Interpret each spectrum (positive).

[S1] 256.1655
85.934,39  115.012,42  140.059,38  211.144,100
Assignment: The ion is C12H22N3O3+. Likely class: Carboxylic acids and derivatives. A better scan would help confirm this. Estimated probability 0.95. RT = 18.2 min Energy setting: 50.
Annotated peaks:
- m/z 140.059 C6H8N2O2+•
- m/z 211.144 C11H19N2O2+ (CH3NO lost)

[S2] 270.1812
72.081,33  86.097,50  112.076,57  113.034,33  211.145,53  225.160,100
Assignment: Tentative composition C13H24N3O3+. Estimated probability 0.56. RT = 18.2 min Energy setting: 50.
Annotated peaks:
- m/z 72.081 C4H10N+
- m/z 86.097 C5H12N+
- m/z 112.076 C6H10NO+
- m/z 113.034 C4H5N2O2+
- m/z 211.145 C11H19N2O2+ (C2H5NO lost)
- m/z 225.160 C12H21N2O2+ (CH3NO lost)

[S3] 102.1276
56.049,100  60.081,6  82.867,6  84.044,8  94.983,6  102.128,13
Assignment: The ion is C6H16N+. The spectrum may be mixed. RT = 18.2 min Energy setting: 50.

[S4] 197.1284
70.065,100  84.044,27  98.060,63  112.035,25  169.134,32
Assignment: C10H17N2O2+; most likely C10H16N2O2 as [M+H]+. No structure assigned. Estimated probability 0.72. RT = 18.2 min Energy setting: 50.
Ranked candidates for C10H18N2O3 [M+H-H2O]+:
- Valylproline, CC(C)C(N)C(=O)N1CCCC1C(=O)O, p=15%
- something else, p=85%
Annotated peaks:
- m/z 70.065 C4H8N+
- m/z 84.044 C4H6NO+
- m/z 98.060 C5H8NO+ (C5H9NO lost)
- m/z 169.134 C9H17N2O+ (CO lost)

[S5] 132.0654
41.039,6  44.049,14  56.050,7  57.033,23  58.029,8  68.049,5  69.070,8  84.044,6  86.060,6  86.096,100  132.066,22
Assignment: The ion is C5H10NO3+. Some main peaks are unassigned, so the spectrum may be mixed. The spectrum may be mixed. RT = 18.2 min Energy setting: 50.

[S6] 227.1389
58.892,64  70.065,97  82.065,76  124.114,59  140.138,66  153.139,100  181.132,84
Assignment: The ion is C11H19N2O3+. A better scan would help confirm this. RT = 18.2 min Energy setting: 50.

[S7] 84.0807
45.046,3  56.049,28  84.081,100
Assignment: C5H10N+; most likely C5H9N as [M+H]+. No structure assigned. A better scan would help confirm this. Estimated probability 0.82. RT = 18.2 min Energy setting: 50.
Ranked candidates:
- Pentanenitrile, CCCCC#N as [M+H]+, p=17%
- Prolinol, OCC1CCCN1 as [M+H-H2O]+, p=3%
- something else, p=80%
Annotated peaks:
- m/z 56.049 C3H6N+ (C2H4 lost)
- m/z 84.081 C5H10N+ (precursor)

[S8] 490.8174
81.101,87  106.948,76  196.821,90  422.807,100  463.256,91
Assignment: Reads as inorganic or metal-containing ion. A better scan would help confirm this. Estimated probability 0.78. RT = 18.2 min Energy setting: 50.

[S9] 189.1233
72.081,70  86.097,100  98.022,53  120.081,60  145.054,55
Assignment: C8H17N2O3+; most likely C8H16N2O3 as [M+H]+. No structure assigned. Estimated probability 0.74. RT = 18.2 min Energy setting: 50.
Ranked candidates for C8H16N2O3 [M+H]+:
- Gly-Ile, CCC(C)C(NC(=O)CN)C(=O)O, p=16%
- Ala-Val, CC(N)C(=O)NC(C(=O)O)C(C)C, p=4%
- something else, p=80%
Annotated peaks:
- m/z 72.081 C4H10N+
- m/z 86.097 C5H12N+

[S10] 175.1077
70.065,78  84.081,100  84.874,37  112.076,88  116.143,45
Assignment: C7H15N2O3+; most likely C7H14N2O3 as [M+H]+. No structure assigned. Estimated probability 0.89. RT = 18.2 min Energy setting: 50.
Ranked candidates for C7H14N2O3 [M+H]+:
- N-epsilon-Formyl-L-lysine, NC(CCCCNC=O)C(=O)O, p=10%
- CC(CCNC=O)C(N)C(=O)O (in silico), p=7%
- 2,5-diamino-6-oxoheptanoic acid, CC(=O)C(N)CCC(N)C(=O)O, p=3%
- something else, p=80%
Annotated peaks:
- m/z 70.065 C4H8N+
- m/z 84.081 C5H10N+ (C2H5NO3 lost)
- m/z 112.076 C6H10NO+ (CH5NO2 lost)

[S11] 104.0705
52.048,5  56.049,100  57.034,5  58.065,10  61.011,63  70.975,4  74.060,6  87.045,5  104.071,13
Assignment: C4H10NO2+; most likely C4H9NO2 as [M+H]+. No structure assigned. Estimated probability 0.86. RT = 18.3 min Energy setting: 50.
Ranked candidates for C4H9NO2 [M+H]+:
- (3-aminooxetan-3-yl)methanol, NC1(CO)COC1, p=11%
- something else, p=89%
Annotated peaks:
- m/z 56.049 C3H6N+ (CH4O2 lost)
- m/z 57.034 C3H5O+ (CH5NO lost)
- m/z 58.065 C3H8N+ (CH2O2 lost)
- m/z 74.060 C3H8NO+ (CH2O lost)
- m/z 87.045 C4H7O2+ (NH3 lost)
- m/z 104.071 C4H10NO2+ (precursor)

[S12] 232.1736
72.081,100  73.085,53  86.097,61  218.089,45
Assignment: Tentatively ValylIsoleucine, CCC(C)C(NC(=O)C(N)C(C)C)C(=O)O or a related isomer (C11H22N2O3, [M+H]+). What was isolated is the M+1 isotope of that ion. Estimated probability 0.51. RT = 18.2 min Energy setting: 50.

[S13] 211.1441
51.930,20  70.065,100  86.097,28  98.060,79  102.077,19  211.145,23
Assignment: C11H19N2O2+; most likely C11H18N2O2 as [M+H]+. No structure assigned. Estimated probability 0.86. RT = 18.2 min Energy setting: 50.
Ranked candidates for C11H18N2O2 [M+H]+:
- Cyclo(proline-leucine), CC(C)CC1NC(=O)C2CCCN2C1=O, p=14%
- something else, p=86%
Annotated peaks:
- m/z 70.065 C4H8N+
- m/z 86.097 C5H12N+
- m/z 98.060 C5H8NO+
- m/z 211.145 C11H19N2O2+ (precursor)

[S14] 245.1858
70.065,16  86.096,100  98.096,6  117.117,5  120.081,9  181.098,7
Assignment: Tentatively H-Leu-Ile-OH, CCC(C)C(NC(=O)C(N)CC(C)C)C(=O)O or a related isomer (C12H24N2O3, [M+H]+). Estimated probability 0.57. RT = 18.2 min Energy setting: 50.
Annotated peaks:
- m/z 70.065 C4H8N+
- m/z 86.096 C5H12N+
- m/z 98.096 C6H12N+
- m/z 120.081 C8H10N+

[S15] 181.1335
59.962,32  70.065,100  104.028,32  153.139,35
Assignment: C10H17N2O+; most likely C10H16N2O as [M+H]+. No structure assigned. Estimated probability 0.79. RT = 18.2 min Energy setting: 50.
Ranked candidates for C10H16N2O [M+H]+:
- 2-(3,4-dihydro-2H-pyrrol-4-yl)piperidine-1-carbaldehyde, O=CN1CCCCC1C1C=NCC1, p=15%
- something else, p=85%
Annotated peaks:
- m/z 70.065 C4H8N+
- m/z 153.139 C9H17N2+ (CO lost)

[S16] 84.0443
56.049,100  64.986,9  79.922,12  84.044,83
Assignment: C4H6NO+; most likely C4H5NO as [M+H]+. No structure assigned. Estimated probability 0.88. The spectrum may be mixed. RT = 18.2 min Energy setting: 50.
Annotated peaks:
- m/z 56.049 C3H6N+ (CO lost)
- m/z 84.044 C4H6NO+ (precursor)

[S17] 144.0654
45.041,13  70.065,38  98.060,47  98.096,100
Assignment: The ion is C6H10NO3+. Some main peaks are unassigned, so the spectrum may be mixed. The spectrum may be mixed. RT = 18.3 min Energy setting: 50.

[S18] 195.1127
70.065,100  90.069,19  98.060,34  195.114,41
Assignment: C10H15N2O2+; most likely C10H14N2O2 as [M+H]+. No structure assigned. Estimated probability 0.78. RT = 18.3 min Energy setting: 50.
Ranked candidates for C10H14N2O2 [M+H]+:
- O=C1C2CCCN2C(=O)C2CCCN12, p=23%
- something else, p=77%
Annotated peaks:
- m/z 70.065 C4H8N+
- m/z 98.060 C5H8NO+ (C5H7NO lost)
- m/z 195.114 C10H15N2O2+ (precursor)

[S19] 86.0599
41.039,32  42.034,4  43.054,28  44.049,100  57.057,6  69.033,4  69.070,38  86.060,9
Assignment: C4H8NO+; most likely C4H7NO as [M+H]+. No structure assigned. Estimated probability 0.90. The spectrum may be mixed. RT = 18.2 min Energy setting: 50.
Ranked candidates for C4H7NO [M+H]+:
- pyrrolidin-3-one, O=C1CCNC1, p=10%
- 2-methylazetidin-3-one, CC1NCC1=O, p=3%
- something else, p=87%
Annotated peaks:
- m/z 41.039 C3H5+ (CH3NO lost)
- m/z 42.034 C2H4N+ (C2H4O lost)
- m/z 43.054 C3H7+ (HNCO lost)
- m/z 44.049 C2H6N+ (C2H2O lost)
- m/z 86.060 C4H8NO+ (precursor)

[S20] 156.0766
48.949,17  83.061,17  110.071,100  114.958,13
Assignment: C6H10N3O2+; most likely C6H9N3O2 as [M+H]+. No structure assigned. Estimated probability 0.83. RT = 18.2 min Energy setting: 50.
Ranked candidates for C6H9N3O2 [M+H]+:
- histidine, NC(Cc1c[nH]cn1)C(=O)O, p=37%
- something else, p=63%
Annotated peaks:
- m/z 83.061 C4H7N2+ (C2H3NO2 lost)
- m/z 110.071 C5H8N3+ (CH2O2 lost)

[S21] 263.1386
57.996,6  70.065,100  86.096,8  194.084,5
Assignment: C14H19N2O3+; most likely C14H18N2O3 as [M+H]+. No structure assigned. Estimated probability 0.79. RT = 18.3 min Energy setting: 50.
Annotated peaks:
- m/z 70.065 C4H8N+
- m/z 86.096 C5H12N+

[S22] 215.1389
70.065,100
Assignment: [M+H]+ of C10H18N2O3; probably H-Pro-Val-OH, CC(C)C(NC(=O)C1CCCN1)C(=O)O or a near isomer. Estimated probability 0.78. RT = 18.3 min Energy setting: 50.
Ranked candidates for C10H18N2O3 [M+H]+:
- H-Pro-Val-OH, CC(C)C(NC(=O)C1CCCN1)C(=O)O, p=78%
- something else, p=22%
Annotated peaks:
- m/z 70.065 C4H8N+

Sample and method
MS platform: Thermo Orbitrap Exploris 240
This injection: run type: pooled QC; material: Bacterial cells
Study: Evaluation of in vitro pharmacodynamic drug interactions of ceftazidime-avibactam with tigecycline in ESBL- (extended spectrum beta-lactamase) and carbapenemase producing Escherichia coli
